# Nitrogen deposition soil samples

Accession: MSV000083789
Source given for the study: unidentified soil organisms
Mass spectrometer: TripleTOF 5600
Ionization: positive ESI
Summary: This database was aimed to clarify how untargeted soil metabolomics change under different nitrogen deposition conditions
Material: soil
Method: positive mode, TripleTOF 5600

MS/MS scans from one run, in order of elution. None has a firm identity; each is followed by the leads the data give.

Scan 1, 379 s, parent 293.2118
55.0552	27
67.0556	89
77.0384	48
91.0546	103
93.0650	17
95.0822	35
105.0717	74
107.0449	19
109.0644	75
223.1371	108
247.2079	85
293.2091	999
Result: Ion formula probably C18H29O3+. Estimated probability 0.68.
Assigned peaks: 293.2091 precursor; 247.2079 C17H27O+ loss of CH2O2; 109.0644 C7H9O+ loss of C11H20O2; 91.0546 C7H7+; 77.0384 C6H5+; 67.0556 C5H7+; 55.0552 C4H7+

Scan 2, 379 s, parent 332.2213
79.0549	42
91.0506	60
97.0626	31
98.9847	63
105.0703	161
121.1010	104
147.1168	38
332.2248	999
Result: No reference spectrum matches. Formula: undetermined. Small ions: 105.0703 C8H9+, 79.0549 C6H7+.

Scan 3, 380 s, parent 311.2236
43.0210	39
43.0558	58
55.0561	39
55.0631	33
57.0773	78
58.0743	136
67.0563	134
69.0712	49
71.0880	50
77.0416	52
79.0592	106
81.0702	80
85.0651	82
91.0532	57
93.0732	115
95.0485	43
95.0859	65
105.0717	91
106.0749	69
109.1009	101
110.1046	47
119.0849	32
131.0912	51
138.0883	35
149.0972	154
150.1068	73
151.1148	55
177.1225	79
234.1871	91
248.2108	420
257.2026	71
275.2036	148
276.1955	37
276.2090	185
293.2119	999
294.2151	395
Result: C18H31O4+; most likely C18H30O4 as [M+H]+. No structure assigned. Estimated probability 0.77.
Assigned peaks: 293.2119 C18H29O3+ loss of H2O; 275.2036 C18H27O2+ loss of 2 H2O; 149.0972 C10H13O+ loss of C8H18O3; 109.1009 C8H13+; 95.0859 C7H11+; 95.0485 C6H7O+; 91.0532 C7H7+; 85.0651 C5H9O+; 81.0702 C6H9+; 69.0712 C5H9+; 43.0558 C3H7+

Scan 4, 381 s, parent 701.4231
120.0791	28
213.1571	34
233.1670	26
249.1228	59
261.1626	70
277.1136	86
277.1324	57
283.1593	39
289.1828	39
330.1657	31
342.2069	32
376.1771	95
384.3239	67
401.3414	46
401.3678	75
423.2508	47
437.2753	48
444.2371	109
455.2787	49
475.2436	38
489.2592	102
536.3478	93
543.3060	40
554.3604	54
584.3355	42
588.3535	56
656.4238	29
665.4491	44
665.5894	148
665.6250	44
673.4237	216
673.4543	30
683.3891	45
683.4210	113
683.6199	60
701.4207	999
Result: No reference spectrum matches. Formula: undetermined. Precursor loses CO to 673.4237, HCl to 665.4491.

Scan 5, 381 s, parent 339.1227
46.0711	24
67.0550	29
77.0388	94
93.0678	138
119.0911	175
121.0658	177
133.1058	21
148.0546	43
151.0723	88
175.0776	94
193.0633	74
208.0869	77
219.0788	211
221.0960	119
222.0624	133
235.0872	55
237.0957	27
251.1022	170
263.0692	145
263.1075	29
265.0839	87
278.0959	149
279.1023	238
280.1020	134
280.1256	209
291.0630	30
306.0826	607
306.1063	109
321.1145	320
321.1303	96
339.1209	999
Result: C20H19O5+; most likely C20H18O5 as [M+H]+. No structure assigned.

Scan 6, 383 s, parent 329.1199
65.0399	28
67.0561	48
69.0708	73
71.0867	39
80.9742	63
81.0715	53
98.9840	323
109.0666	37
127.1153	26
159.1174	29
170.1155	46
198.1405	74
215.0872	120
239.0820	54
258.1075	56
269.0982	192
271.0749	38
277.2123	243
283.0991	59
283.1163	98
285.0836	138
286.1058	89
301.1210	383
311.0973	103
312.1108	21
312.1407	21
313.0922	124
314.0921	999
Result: C22H17O3+; most likely C22H16O3 as [M+H]+. No structure assigned. A better scan would help confirm this. Estimated probability 0.73.
Assigned peaks: 301.1210 C21H17O2+ loss of CO; 269.0982 C20H13O+ loss of C2H4O2; 215.0872 C17H11+ loss of C5H6O3; 81.0715 C6H9+

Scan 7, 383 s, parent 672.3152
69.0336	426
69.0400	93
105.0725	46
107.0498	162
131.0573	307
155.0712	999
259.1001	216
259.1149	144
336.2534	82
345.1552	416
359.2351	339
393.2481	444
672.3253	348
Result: Ion formula probably C39H46NO9+. This ion alone may not settle the call. Estimated probability 0.69.
Assigned peaks: 672.3253 precursor; 359.2351 C26H31O+; 345.1552 C16H25O8+; 336.2534 C20H34NO3+; 155.0712 C8H11O3+; 107.0498 C7H7O+; 69.0336 C4H5O+

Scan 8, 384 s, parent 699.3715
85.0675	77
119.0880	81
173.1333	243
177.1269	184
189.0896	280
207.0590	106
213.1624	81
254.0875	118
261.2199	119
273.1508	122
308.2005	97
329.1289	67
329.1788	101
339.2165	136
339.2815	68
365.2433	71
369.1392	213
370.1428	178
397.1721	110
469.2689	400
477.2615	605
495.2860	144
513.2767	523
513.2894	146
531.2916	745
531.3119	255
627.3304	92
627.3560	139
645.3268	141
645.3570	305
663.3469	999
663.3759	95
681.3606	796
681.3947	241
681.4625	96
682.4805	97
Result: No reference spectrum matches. Formula candidates: C34H55N2O13+ (score 0.23, explains 96%). Precursor loses H2O to 681.3606, 2 H2O to 663.3469.

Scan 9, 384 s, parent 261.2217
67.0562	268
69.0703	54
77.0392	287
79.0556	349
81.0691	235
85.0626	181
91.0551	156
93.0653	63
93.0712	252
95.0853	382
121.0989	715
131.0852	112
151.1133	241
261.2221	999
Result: Ion formula probably C18H29O+. Estimated probability 0.76.
Assigned peaks: 261.2221 precursor; 151.1133 C10H15O+ loss of C8H14; 131.0852 C10H11+ loss of C8H18O; 95.0853 C7H11+ loss of C11H18O; 93.0712 C7H9+ loss of C11H20O; 91.0551 C7H7+ loss of C11H22O; 81.0691 C6H9+ loss of C12H20O; 79.0556 C6H7+ loss of C12H22O; 77.0392 C6H5+ loss of C12H24O; 69.0703 C5H9+ loss of C13H20O

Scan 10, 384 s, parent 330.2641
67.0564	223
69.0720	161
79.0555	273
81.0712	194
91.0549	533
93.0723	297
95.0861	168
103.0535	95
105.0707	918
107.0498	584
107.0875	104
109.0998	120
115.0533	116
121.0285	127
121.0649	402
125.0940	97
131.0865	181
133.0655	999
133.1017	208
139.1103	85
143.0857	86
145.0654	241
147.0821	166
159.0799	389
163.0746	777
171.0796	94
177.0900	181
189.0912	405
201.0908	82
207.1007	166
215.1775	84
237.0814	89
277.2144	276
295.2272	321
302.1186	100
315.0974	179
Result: Ion formula probably C18H36NO4+. Estimated probability 0.77.
Assigned peaks: 295.2272 C18H31O3+ loss of H2O + NH3; 277.2144 C18H29O2+ loss of 2 H2O + NH3; 215.1775 C16H23+ loss of C2H13NO4; 177.0900 C11H13O2+ loss of C7H23NO2; 163.0746 C10H11O2+ loss of C8H25NO2; 159.0799 C11H11O+ loss of C7H25NO3; 147.0821 C10H11O+ loss of C8H25NO3; 145.0654 C10H9O+ loss of C8H27NO3; 143.0857 C11H11+ loss of C7H25NO4; 139.1103 C9H15O+ loss of C9H21NO3; 133.1017 C10H13+ loss of C8H23NO4; 133.0655 C9H9O+ loss of C9H27NO3; 131.0865 C10H11+ loss of C8H25NO4; 121.0649 C8H9O+; 121.0285 C7H5O2+; 115.0533 C9H7+; 109.0998 C8H13+; 107.0498 C7H7O+; 105.0707 C8H9+; 103.0535 C8H7+; 95.0861 C7H11+; 91.0549 C7H7+; 81.0712 C6H9+; 79.0555 C6H7+

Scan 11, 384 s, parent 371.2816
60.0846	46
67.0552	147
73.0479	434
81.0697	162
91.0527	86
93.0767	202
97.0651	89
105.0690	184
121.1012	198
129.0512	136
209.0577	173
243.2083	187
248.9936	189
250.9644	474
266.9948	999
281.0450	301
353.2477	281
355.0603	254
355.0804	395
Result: Ion formula probably C21H39O5+. A better scan would help confirm this. Some main peaks are unassigned, so the spectrum may be mixed.

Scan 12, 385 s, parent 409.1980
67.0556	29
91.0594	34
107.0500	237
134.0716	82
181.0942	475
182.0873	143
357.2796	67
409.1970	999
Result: Ion formula C23H30NaO5+; adduct and structure open. This ion alone may not settle the call.

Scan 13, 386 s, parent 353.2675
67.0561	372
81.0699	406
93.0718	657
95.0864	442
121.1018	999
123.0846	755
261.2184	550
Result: C21H37O4+; most likely C21H36O4 as [M+H]+. No structure assigned.

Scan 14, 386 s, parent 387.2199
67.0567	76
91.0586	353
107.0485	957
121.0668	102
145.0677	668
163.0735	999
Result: Ion formula probably C23H31O5+. This ion alone may not settle the call.

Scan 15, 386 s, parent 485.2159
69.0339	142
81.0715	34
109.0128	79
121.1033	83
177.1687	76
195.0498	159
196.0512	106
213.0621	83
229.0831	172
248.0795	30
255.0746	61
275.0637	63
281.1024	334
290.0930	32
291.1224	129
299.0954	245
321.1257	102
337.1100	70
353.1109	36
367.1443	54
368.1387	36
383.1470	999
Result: Ion formula probably C27H33O8+. A better scan would help confirm this. Estimated probability 0.71.
Assigned peaks: 383.1470 C22H23O6+ loss of C5H10O2; 337.1100 C20H17O5+ loss of C7H16O3; 321.1257 C24H17O+ loss of C3H16O7; 291.1224 C16H19O5+ loss of C11H14O3; 281.1024 C14H17O6+; 213.0621 C6H13O8+; 195.0498 C6H11O7+; 109.0128 C2H5O5+; 69.0339 C4H5O+

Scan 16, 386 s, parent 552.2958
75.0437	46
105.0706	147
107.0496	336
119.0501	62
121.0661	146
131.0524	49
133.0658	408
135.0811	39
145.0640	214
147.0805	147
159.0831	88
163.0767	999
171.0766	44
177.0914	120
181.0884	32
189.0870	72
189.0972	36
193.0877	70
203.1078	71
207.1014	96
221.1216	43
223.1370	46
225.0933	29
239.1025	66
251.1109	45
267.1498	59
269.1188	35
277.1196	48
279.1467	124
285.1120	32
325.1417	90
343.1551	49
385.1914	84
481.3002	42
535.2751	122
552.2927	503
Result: Ion formula probably C32H42NO7+. A better scan would help confirm this. Estimated probability 0.79.
Assigned peaks: 552.2927 precursor; 535.2751 C32H39O7+ loss of NH3; 481.3002 C30H41O5+ loss of C2HNO2; 343.1551 C20H23O5+; 325.1417 C20H21O4+; 277.1196 C19H17O2+; 251.1109 C10H19O7+; 207.1014 C12H15O3+; 203.1078 C13H15O2+; 193.0877 C11H13O3+; 177.0914 C11H13O2+; 163.0767 C10H11O2+; 147.0805 C10H11O+; 145.0640 C10H9O+; 133.0658 C9H9O+; 121.0661 C8H9O+; 119.0501 C8H7O+; 107.0496 C7H7O+; 105.0706 C8H9+; 75.0437 C3H7O2+
